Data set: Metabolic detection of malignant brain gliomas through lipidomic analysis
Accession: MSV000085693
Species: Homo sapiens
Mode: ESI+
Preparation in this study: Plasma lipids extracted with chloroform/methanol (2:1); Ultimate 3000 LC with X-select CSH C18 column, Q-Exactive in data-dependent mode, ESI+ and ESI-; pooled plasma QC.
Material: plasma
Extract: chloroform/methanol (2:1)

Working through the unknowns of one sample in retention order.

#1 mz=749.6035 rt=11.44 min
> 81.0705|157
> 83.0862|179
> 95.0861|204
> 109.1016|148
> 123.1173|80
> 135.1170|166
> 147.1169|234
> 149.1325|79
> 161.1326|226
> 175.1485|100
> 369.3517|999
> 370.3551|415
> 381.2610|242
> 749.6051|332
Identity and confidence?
Tentative composition C47H82NaO5+. Another ion of the same compound would help confirm this. Confidence 0.68.
Peaks:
  m/z 749.6051 C47H82NaO5+ (precursor)
  m/z 175.1485 C13H19+
  m/z 161.1326 C12H17+
  m/z 149.1325 C11H17+
  m/z 147.1169 C11H15+
  m/z 135.1170 C10H15+
  m/z 123.1173 C9H15+
  m/z 109.1016 C8H13+
  m/z 95.0861 C7H11+
  m/z 83.0862 C6H11+
  m/z 81.0705 C6H9+

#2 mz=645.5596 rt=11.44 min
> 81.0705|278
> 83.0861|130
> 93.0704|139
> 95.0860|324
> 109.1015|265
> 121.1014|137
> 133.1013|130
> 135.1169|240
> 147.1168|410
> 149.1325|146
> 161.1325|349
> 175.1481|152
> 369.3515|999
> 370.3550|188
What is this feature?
Probably CE 18:4, C45H72O2, as [M+H]+. Confidence 0.76.
Peaks:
  m/z 369.3515 C27H45+
  m/z 175.1481 C13H19+
  m/z 161.1325 C12H17+
  m/z 149.1325 C11H17+
  m/z 147.1168 C11H15+
  m/z 135.1169 C10H15+
  m/z 133.1013 C10H13+
  m/z 121.1014 C9H13+
  m/z 109.1015 C8H13+
  m/z 95.0860 C7H11+
  m/z 93.0704 C7H9+
  m/z 83.0861 C6H11+
  m/z 81.0705 C6H9+

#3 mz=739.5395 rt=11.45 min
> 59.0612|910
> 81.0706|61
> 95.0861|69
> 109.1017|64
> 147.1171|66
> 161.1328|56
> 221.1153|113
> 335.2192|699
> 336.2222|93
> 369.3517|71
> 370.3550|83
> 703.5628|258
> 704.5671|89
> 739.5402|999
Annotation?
Mass differences fit HCl to 703.5628. Fragments with one fitting formula: 161.1328 C12H17+, 147.1171 C11H15+, 109.1017 C8H13+, 95.0861 C7H11+, 81.0706 C6H9+, 59.0612 C2H7N2+. No confident formula. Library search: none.
